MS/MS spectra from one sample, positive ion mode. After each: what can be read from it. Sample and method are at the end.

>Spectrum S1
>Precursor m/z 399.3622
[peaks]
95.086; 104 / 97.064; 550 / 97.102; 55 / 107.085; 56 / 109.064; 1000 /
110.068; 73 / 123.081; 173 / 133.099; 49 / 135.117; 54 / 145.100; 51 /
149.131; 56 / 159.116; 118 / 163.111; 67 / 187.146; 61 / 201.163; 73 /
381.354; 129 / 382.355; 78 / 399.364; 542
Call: Candidate ion formulas, none certain: C28H47O+, score 0.95. Under C28H47O+: fragments: 201.163 C15H21+, 187.146 C14H19+, 163.111 C11H15O+, 159.116 C12H15+, 149.131 C11H17+, 145.100 C11H13+, 135.117 C10H15+, 123.081 C8H11O+, 109.064 C7H9O+, 107.085 C8H11+, 97.102 C7H13+, 97.064 C6H9O+. tR 661 s.

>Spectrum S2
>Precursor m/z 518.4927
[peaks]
94.064; 40 C6H8N+ / 109.099; 41 / 250.254; 119 / 256.260; 46 / 262.252; 1000 C18H32N+ /
263.255; 195 / 280.261; 182 C18H34NO+ / 347.176; 72 / 516.453; 51 / 518.488; 40 precursor
Call: Tentative composition C34H64NO2+. Another ion of the same compound would help confirm this. tR 662 s.

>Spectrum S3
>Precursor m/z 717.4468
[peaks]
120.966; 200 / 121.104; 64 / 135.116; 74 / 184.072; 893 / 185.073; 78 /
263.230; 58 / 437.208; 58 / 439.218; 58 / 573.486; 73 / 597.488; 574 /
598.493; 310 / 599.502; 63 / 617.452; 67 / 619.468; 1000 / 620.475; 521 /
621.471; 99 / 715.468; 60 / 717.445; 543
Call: Neutral losses: H3PO4 to 619.468. By mass alone: 135.116 C10H15+. tR 665 s.

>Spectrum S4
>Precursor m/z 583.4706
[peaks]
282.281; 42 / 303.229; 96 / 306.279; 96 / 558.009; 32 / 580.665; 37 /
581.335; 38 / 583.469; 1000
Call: The ion is C36H64NaO4+. Another ion of the same compound would help confirm this. tR 680 s.

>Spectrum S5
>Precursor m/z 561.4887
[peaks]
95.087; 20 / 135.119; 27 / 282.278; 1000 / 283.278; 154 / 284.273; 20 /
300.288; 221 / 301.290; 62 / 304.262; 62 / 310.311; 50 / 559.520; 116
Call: Tentative composition C36H65O4+. This scan alone may not settle the call. Some main peaks are unassigned, so the spectrum may be mixed. tR 680 s.

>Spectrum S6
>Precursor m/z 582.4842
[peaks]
263.236; 35 / 282.276; 55 / 283.281; 22 / 301.213; 29 / 306.277; 1000 /
307.281; 92 / 308.292; 42 / 311.293; 29 / 324.288; 216 C20H38NO2+ / 325.296; 29 /
558.019; 35 / 579.350; 26 / 579.665; 81 / 582.486; 550 precursor
Call: Ion C36H65NNaO3+, likely [M+Na]+ of C36H65NO3; structure open. Another ion of the same compound would help confirm this. tR 682 s.

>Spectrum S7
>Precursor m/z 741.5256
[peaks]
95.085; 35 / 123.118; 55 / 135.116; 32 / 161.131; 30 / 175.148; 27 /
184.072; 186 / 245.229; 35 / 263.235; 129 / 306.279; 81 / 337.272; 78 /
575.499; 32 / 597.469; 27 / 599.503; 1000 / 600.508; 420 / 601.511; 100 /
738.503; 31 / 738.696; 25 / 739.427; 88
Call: Tentative composition C41H75NO8P+. The selected precursor is its M+1 isotope peak. tR 731 s.

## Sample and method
Source given for the study: food metagenome
MS platform: maXis
Preparation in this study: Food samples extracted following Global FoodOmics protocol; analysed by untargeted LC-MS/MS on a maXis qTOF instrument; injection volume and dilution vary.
Sample metadata: method: dilution 1x; material: chia seed black organic superfood
Title: GFOP - subsets - Qemistree
Tags: food, global foodomics
